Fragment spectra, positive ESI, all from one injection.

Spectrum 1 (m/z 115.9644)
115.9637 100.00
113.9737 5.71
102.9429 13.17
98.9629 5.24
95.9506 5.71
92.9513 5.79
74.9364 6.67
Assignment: Likely inorganic or metal-containing ion. tR 10.0 min.

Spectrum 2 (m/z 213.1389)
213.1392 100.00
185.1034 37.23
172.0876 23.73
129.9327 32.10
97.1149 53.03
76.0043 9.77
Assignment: Ion formula probably C14H17N2+. tR 9.6 min.

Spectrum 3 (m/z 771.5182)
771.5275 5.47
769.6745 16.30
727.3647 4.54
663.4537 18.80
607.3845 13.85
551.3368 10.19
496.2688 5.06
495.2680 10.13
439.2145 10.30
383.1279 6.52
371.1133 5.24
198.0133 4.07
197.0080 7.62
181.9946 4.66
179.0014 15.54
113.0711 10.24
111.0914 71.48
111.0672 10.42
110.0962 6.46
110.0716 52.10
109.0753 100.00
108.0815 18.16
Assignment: Small ions: 113.0711 C5H9N2O+, 111.0914 C6H11N2+, 110.0962 C7H12N+, 109.0753 C6H9N2+, 108.0815 C7H10N+. tR 9.8 min.

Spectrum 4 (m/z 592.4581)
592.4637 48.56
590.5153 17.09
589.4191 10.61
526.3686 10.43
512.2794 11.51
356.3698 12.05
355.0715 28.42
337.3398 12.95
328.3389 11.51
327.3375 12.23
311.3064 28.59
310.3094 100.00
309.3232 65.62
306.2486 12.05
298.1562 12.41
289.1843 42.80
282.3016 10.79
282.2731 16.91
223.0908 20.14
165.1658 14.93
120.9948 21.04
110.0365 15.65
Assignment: Ion formula probably C35H62NO6+. This spectrum alone may not be enough to confirm it. Much of the strong signal is not assigned to this ion. tR 9.4 min.

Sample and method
Sample origin: Homo sapiens
Instrument: maXis
Study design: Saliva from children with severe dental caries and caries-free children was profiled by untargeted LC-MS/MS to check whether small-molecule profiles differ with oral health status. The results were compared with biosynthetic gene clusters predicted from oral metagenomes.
Sample metadata: method: C18 reverse phase, ESI positive, maXis; clinical group: severe dental caries; material: saliva; extract: methanol-water (4:1); dentition stage: Mixed
Study: Children Saliva
Keywords: Saliva Childhood Caries Health
